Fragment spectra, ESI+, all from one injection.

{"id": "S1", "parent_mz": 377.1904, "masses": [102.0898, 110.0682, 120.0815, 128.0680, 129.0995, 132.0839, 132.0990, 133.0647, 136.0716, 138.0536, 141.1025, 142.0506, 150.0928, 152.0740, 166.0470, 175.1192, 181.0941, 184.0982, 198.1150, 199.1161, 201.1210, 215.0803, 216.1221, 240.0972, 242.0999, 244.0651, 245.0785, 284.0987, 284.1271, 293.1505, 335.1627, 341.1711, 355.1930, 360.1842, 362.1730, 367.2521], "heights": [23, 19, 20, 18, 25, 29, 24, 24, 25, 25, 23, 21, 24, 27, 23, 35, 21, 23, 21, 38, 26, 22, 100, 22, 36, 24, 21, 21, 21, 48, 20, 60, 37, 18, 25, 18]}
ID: Ion formula C16H29N2O8+; adduct and structure open. This scan alone may not settle the call. Elutes at 0.7 min.

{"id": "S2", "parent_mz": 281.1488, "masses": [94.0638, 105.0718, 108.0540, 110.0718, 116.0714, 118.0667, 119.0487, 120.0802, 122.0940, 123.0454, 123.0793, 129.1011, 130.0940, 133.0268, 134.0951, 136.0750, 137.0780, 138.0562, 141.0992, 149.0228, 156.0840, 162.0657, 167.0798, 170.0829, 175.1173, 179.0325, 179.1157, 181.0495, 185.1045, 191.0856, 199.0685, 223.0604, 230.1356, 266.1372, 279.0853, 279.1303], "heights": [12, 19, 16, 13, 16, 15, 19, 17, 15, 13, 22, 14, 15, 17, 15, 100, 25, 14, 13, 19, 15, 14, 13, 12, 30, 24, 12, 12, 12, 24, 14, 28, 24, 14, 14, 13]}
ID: Ion formula C14H21N2O4+; adduct and structure open. This scan alone may not settle the call. Elutes at 0.7 min.

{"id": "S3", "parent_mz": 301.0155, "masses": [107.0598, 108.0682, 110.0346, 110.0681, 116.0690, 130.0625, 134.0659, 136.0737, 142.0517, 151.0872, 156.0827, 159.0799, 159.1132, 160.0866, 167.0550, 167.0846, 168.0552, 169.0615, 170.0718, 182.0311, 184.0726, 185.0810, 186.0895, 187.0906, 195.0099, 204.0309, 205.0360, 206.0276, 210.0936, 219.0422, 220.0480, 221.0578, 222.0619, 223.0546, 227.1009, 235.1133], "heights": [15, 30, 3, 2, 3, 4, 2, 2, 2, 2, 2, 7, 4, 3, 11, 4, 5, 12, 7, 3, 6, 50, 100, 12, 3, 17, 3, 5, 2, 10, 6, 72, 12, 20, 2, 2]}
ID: Mass differences fit SO3 to 221.0578. Tentative formulas, best first: C10H10ClN4O3S+, score 0.14. Elutes at 0.7 min.

{"id": "S4", "parent_mz": 221.0581, "masses": [91.0520, 105.0688, 107.0593, 108.0684, 109.0706, 115.0538, 120.0825, 121.0275, 131.0034, 131.0762, 135.0428, 136.0402, 136.0647, 143.0643, 147.0636, 148.0741, 150.0505, 158.0707, 158.0947, 159.0784, 160.0866, 161.0828, 162.1247, 165.0082, 165.0537, 170.0697, 176.0721, 184.0733, 185.0817, 186.0894, 187.0576, 187.0908, 204.0896, 207.0978, 219.0832, 221.0578], "heights": [5, 7, 32, 38, 14, 5, 13, 21, 5, 8, 10, 6, 8, 7, 6, 5, 6, 5, 5, 7, 5, 6, 5, 5, 19, 19, 5, 11, 100, 89, 5, 12, 7, 5, 6, 32], "ann": ["", "C8H9+", "C6H7N2+", "C6H8N2+•", "", "", "", "", "", "", "", "", "", "", "", "", "", "C9H8N3+", "", "", "C9H10N3+", "", "", "", "", "C10H8N3+", "", "", "C10H9N4+", "C10H10N4+•", "", "", "", "", "", "precursor"]}
ID: C10H10ClN4+; most likely C10H9ClN4 as [M+H]+. No structure assigned. Elutes at 0.8 min.
Structure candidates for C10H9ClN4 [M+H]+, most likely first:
0.22 4-N-(6-chloropyridazin-3-yl)benzene-1,4-diamine, Nc1ccc(Nc2ccc(Cl)nn2)cc1
0.78 none of these

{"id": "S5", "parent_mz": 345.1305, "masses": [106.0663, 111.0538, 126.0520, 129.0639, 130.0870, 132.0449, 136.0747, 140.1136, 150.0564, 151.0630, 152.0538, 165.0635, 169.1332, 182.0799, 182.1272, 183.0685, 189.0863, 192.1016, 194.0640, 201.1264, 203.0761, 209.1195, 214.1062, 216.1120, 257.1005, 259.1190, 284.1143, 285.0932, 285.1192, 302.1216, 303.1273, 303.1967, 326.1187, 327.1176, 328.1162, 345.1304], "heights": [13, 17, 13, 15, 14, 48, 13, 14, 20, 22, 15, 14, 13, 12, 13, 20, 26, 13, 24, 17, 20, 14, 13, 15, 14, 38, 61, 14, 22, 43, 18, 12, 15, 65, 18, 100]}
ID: Mass differences fit H2O to 327.1176. Elutes at 0.9 min.

{"id": "S6", "parent_mz": 267.1693, "masses": [95.0845, 105.0688, 107.0504, 115.0303, 117.0322, 120.0824, 122.0354, 123.0421, 124.0366, 129.0654, 129.1014, 131.0580, 134.0632, 136.0766, 137.0595, 138.0618, 141.0633, 145.0326, 146.1247, 158.0968, 163.0370, 166.0203, 166.0914, 175.0133, 179.0682, 180.0797, 187.0901, 193.0642, 195.1106, 197.1188, 202.1249, 207.0650, 209.0807, 211.0265, 226.1273, 250.1453], "heights": [6, 8, 12, 6, 6, 16, 10, 12, 7, 8, 9, 5, 5, 7, 100, 17, 6, 6, 6, 8, 31, 7, 9, 7, 17, 7, 6, 7, 5, 6, 6, 18, 6, 7, 8, 14], "ann": ["C7H11+", "C8H9+", "", "", "C8H5O+", "", "C7H6O2+•", "", "", "C5H9N2O2+", "C6H13N2O+", "", "", "", "C8H9O2+", "", "", "", "", "C11H12N+", "", "", "", "", "C10H11O3+", "", "", "", "C10H15N2O2+", "", "", "", "", "", "", ""]}
ID: C14H23N2O3+; most likely C14H22N2O3 as [M+H]+. No structure assigned. This scan alone may not settle the call. Elutes at 1.0 min.

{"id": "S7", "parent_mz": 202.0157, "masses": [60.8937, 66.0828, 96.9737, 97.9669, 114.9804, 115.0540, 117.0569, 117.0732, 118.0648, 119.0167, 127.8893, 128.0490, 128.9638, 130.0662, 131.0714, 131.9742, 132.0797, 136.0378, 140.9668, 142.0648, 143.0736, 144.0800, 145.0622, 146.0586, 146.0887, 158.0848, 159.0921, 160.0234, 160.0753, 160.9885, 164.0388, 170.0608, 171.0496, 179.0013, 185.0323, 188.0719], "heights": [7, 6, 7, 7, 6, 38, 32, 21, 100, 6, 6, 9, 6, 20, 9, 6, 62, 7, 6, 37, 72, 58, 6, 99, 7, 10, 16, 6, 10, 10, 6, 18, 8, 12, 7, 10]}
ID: Not annotated. Elutes at 1.1 min.

{"id": "S8", "parent_mz": 323.1613, "masses": [115.0559, 127.0052, 129.1040, 130.0649, 138.0541, 143.0733, 144.0807, 145.0838, 148.0698, 150.0992, 152.9988, 156.0642, 160.9905, 162.0009, 167.1132, 168.0679, 174.0862, 182.1183, 183.1148, 185.1049, 190.9763, 193.0614, 197.0730, 212.9791, 213.1068, 215.1147, 217.8668, 220.1023, 230.0831, 246.1097, 255.1439, 276.1267, 277.1491, 288.1167, 288.1987, 311.0676], "heights": [14, 12, 13, 7, 10, 16, 100, 19, 8, 7, 7, 10, 7, 13, 11, 8, 8, 11, 9, 15, 10, 8, 7, 7, 8, 10, 9, 7, 8, 10, 7, 9, 10, 14, 9, 8], "ann": ["", "", "", "C9H8N+", "C7H8NO2+", "C10H9N+•", "C10H10N+", "", "", "", "", "C7H10NO3+", "", "", "", "", "", "", "C14H15+", "", "", "", "", "", "", "", "", "", "", "C14H16NO3+", "", "", "", "", "", ""]}
ID: Tentative composition C16H23N2O5+. This scan alone may not settle the call. Elutes at 1.1 min.

{"id": "S9", "parent_mz": 161.1067, "masses": [90.0400, 91.0532, 93.9597, 98.9550, 99.9719, 100.9302, 101.0880, 103.0517, 107.0511, 110.0352, 115.0532, 116.0611, 117.0677, 117.0923, 118.9364, 122.9343, 126.0436, 126.9715, 127.0535, 128.0504, 129.0697, 130.0710, 131.0709, 132.9717, 133.0955, 136.9504, 137.0527, 142.0635, 143.0721, 144.0426, 144.0797, 145.0606, 145.0808, 145.9852, 151.0088, 155.0620], "heights": [4, 4, 4, 3, 4, 4, 4, 4, 4, 6, 41, 5, 35, 5, 3, 4, 7, 4, 15, 7, 5, 8, 3, 3, 3, 3, 4, 4, 44, 7, 100, 7, 9, 3, 4, 13], "ann": ["", "C7H7+", "", "", "", "", "", "", "", "", "C9H7+", "", "", "", "", "", "", "", "", "", "", "", "", "", "", "", "", "", "C10H9N+•", "", "C10H10N+", "", "", "", "", ""]}
ID: [M+H]+ of C10H12N2, probably Tryptamine, NCCc1c[nH]c2ccccc12. Likely class: Indoles and derivatives. Elutes at 1.3 min.
Structure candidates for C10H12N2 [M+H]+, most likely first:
0.80 Tryptamine, NCCc1c[nH]c2ccccc12
0.20 none of these

{"id": "S10", "parent_mz": 183.0644, "masses": [91.0564, 92.0543, 94.0619, 95.0488, 95.0864, 97.9687, 107.0480, 109.0658, 110.0686, 111.1369, 118.0688, 119.0485, 120.0536, 121.0880, 122.9543, 123.0434, 124.0467, 125.0482, 132.9604, 133.0383, 133.0636, 135.1236, 136.9342, 136.9901, 137.0596, 139.0614, 141.9586, 145.0574, 149.0417, 159.9656, 163.9116, 165.0550, 165.0996, 169.0640, 170.0269, 178.9987], "heights": [9, 4, 8, 10, 6, 34, 11, 29, 7, 6, 5, 7, 7, 5, 7, 100, 16, 6, 5, 4, 5, 6, 5, 5, 67, 5, 10, 5, 6, 5, 6, 13, 5, 4, 5, 6], "ann": ["", "", "", "C6H7O+", "", "", "C7H7O+", "", "", "", "", "C8H7O+", "", "", "", "C7H7O2+", "", "", "", "", "", "", "", "", "C8H9O2+", "", "", "", "", "", "", "C9H9O3+", "", "", "", ""]}
ID: C9H11O4+; most likely C9H10O4 as [M+H]+. No structure assigned. This scan alone may not settle the call. Elutes at 1.5 min.

{"id": "S11", "parent_mz": 183.0645, "masses": [50.0308, 74.9192, 77.0015, 93.0298, 93.0525, 94.0377, 97.9701, 100.9324, 101.9512, 105.0669, 107.0523, 109.0657, 110.0648, 113.1428, 113.9641, 117.9771, 118.9458, 119.0486, 121.0766, 123.0439, 124.0467, 125.0493, 126.9673, 128.9592, 130.9032, 130.9419, 136.1004, 137.0582, 138.0624, 139.0754, 139.9582, 141.0727, 141.9626, 156.0801, 165.0543, 166.0117], "heights": [6, 7, 4, 5, 5, 6, 37, 6, 5, 6, 5, 12, 4, 5, 14, 6, 6, 12, 6, 100, 14, 4, 5, 5, 5, 4, 6, 88, 16, 5, 5, 5, 7, 5, 8, 5], "ann": ["", "", "", "", "", "", "", "", "", "", "", "", "", "", "", "", "", "C8H7O+", "", "C7H7O2+", "", "", "", "", "", "", "", "C8H9O2+", "", "C8H11O2+", "", "", "", "", "C9H9O3+", ""]}
ID: C9H11O4+; most likely C9H10O4 as [M+H]+. No structure assigned. This scan alone may not settle the call. Elutes at 1.5 min.

{"id": "S12", "parent_mz": 217.0977, "masses": [97.0718, 98.9788, 101.0301, 103.0506, 110.0540, 113.9646, 115.0553, 117.0614, 123.0490, 127.0522, 129.0629, 129.0970, 130.0631, 132.0152, 132.0839, 136.0726, 140.9099, 141.0538, 142.0637, 143.0721, 144.0798, 145.0645, 145.0839, 151.9458, 152.0782, 155.0600, 166.9795, 168.0807, 173.0806, 175.1159, 176.9276, 178.9055, 185.0809, 187.1146, 198.1123, 200.0818], "heights": [7, 6, 7, 9, 8, 7, 21, 7, 7, 8, 9, 7, 7, 7, 7, 8, 7, 6, 6, 25, 100, 20, 14, 7, 9, 16, 8, 8, 9, 7, 8, 7, 7, 7, 6, 7], "ann": ["", "", "", "C3H7N2O2+", "", "", "", "", "", "", "", "", "", "", "", "", "", "", "C10H8N+", "C10H9N+•", "C10H10N+", "C10H9O+", "", "", "", "C10H7N2+", "", "", "", "", "", "", "", "", "", ""]}
ID: C12H13N2O2+; most likely C12H12N2O2 as [M+H]+. No structure assigned. Elutes at 1.8 min.

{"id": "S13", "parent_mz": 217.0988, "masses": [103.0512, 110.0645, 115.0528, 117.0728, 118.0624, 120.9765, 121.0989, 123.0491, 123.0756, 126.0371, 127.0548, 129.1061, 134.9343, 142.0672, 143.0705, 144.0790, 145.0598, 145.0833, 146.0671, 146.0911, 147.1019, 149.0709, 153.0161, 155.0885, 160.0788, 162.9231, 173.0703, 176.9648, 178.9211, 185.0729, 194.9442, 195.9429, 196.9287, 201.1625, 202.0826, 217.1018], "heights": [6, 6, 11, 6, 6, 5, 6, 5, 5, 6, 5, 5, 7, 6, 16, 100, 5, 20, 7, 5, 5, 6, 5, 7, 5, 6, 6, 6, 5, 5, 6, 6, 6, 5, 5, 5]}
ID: Small ions: 127.0548 C10H7+. Elutes at 1.8 min.

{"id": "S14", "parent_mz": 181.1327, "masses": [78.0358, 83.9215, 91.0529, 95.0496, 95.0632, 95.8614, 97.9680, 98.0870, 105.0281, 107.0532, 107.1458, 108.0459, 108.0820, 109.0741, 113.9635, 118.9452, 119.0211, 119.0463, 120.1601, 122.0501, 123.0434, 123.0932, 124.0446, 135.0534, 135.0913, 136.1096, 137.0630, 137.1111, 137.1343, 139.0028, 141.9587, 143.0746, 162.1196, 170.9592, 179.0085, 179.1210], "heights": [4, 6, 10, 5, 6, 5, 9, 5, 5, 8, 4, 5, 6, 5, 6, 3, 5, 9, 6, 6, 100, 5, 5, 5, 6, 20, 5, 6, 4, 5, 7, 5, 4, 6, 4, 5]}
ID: Tentative composition C10H17N2O+. This spectrum alone may not be enough to confirm it. Some main peaks are unassigned, so the spectrum may be mixed. Elutes at 1.9 min.

{"id": "S15", "parent_mz": 231.1118, "masses": [90.9022, 100.9702, 108.0448, 115.0518, 119.0731, 128.0498, 128.0669, 129.0680, 130.0651, 131.0702, 134.0743, 135.0890, 142.0648, 143.0130, 143.0721, 144.0812, 145.1077, 148.9374, 151.1506, 152.0022, 154.0654, 156.0429, 156.0811, 157.0878, 158.0962, 158.1246, 159.0983, 167.0721, 168.0807, 169.0821, 170.0602, 171.0912, 176.0220, 185.0269, 188.0675, 189.0693], "heights": [13, 16, 13, 15, 11, 21, 11, 12, 16, 13, 11, 12, 17, 11, 59, 19, 13, 12, 13, 13, 37, 15, 25, 31, 100, 16, 18, 12, 93, 21, 13, 12, 12, 12, 22, 12], "ann": ["", "", "C6H6NO+", "", "C8H9N+•", "C9H6N+", "", "", "C9H8N+", "", "", "", "C10H8N+", "", "C10H9N+•", "C10H10N+", "", "", "", "", "C11H8N+", "C10H6NO+", "C11H10N+", "C11H11N+•", "C11H12N+", "", "", "C12H9N+•", "C12H10N+", "", "C11H8NO+", "C11H11N2+", "", "", "", ""]}
ID: C13H15N2O2+; most likely C13H14N2O2 as [M+H]+. No structure assigned. Elutes at 2.1 min.
Structure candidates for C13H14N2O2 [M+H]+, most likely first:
0.14 Tetrahydroharman-3-carboxylic acid, CC1NC(C(=O)O)Cc2c1[nH]c1ccccc21
0.86 none of these

{"id": "S16", "parent_mz": 295.1639, "masses": [53.0762, 95.0845, 107.0494, 112.0397, 115.0218, 119.0491, 121.9688, 124.0477, 130.0829, 132.9673, 133.0567, 135.0428, 136.0757, 137.0794, 144.0782, 150.0787, 158.0923, 161.1116, 163.0395, 167.9184, 170.0600, 170.0839, 182.9716, 184.0116, 188.8998, 189.0064, 197.0646, 201.1145, 203.0926, 214.1335, 216.1187, 218.1456, 218.9852, 225.1471, 239.0244, 293.1472], "heights": [11, 9, 15, 10, 10, 30, 12, 11, 10, 9, 9, 10, 100, 14, 25, 14, 10, 15, 9, 10, 14, 9, 19, 9, 11, 10, 9, 10, 10, 11, 10, 10, 12, 10, 10, 11], "ann": ["", "C7H11+", "C7H7O+", "C5H6NO2+", "", "C8H7O+", "", "", "", "", "", "C8H7O2+", "C8H10NO+", "", "", "C8H10N2O+•", "", "", "", "", "", "", "", "", "", "", "", "", "C12H13NO2+•", "", "", "", "", "C13H21O3+", "", ""]}
ID: Likely H-Tyr-Leu-OH, CC(C)CC(NC(=O)C(N)Cc1ccc(O)cc1)C(=O)O or a close isomer (C15H22N2O4, [M+H]+). This scan alone may not settle the call. Elutes at 2.1 min.
Structure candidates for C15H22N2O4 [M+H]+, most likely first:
0.33 H-Tyr-Leu-OH, CC(C)CC(NC(=O)C(N)Cc1ccc(O)cc1)C(=O)O
0.08 H-Tyr-Ile-OH, CCC(C)C(NC(=O)C(N)Cc1ccc(O)cc1)C(=O)O
0.59 none of these

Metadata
The study covers: Homo sapiens, Rattus norvegicus
MS platform: maXis
Preparation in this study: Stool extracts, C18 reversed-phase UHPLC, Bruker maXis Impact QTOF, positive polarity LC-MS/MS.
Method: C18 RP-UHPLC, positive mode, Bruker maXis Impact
Material: stool
Data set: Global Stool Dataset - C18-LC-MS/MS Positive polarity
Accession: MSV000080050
